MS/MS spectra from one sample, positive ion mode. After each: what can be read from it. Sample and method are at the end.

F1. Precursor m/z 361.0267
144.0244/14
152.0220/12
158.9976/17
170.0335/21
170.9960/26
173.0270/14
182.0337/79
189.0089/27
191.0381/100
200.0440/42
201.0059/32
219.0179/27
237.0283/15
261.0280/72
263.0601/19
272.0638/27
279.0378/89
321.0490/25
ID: Probably not a sample metabolite as such: calcium adduct ion, CaC15H14N2O4Cl+. (p = 0.60). Retention 13 s.

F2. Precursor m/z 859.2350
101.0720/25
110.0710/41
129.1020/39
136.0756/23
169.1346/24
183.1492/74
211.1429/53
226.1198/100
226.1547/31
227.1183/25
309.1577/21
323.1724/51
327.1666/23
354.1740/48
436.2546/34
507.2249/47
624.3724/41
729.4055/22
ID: Low-mass fragments fit 169.1346 C9H17N2O+, 110.0710 C5H8N3+. Often a marker: 110.0710 (histidine immonium); isomers are possible. Retention 298 s.

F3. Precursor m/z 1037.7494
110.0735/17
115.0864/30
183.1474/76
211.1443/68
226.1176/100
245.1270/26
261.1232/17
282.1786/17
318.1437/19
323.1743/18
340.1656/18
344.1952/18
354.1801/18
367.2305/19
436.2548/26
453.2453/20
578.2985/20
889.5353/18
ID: Low-mass fragments fit 115.0864 C5H11N2O+. Retention 310 s.

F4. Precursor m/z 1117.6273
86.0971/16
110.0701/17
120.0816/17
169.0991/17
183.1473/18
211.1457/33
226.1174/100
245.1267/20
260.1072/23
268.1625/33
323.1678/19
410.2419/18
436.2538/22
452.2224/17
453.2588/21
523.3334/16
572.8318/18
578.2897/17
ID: Low-mass fragments fit 120.0816 C8H10N+, 86.0971 C5H12N+. Often a marker: 120.0816 (phenylalanine immonium), 86.0971 (leucine or isoleucine immonium); isomers are possible. Retention 313 s.

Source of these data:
Sample origin: Homo sapiens
Mass spectrometer: maXis
Study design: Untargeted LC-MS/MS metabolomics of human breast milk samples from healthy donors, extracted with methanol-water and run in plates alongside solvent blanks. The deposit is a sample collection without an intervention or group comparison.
Clinical group: healthy
Method: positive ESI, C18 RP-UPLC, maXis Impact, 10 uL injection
Extract: methanol-water (4:1)
Material: breast milk
Tags: breast milk, GNPS, SEED CMI
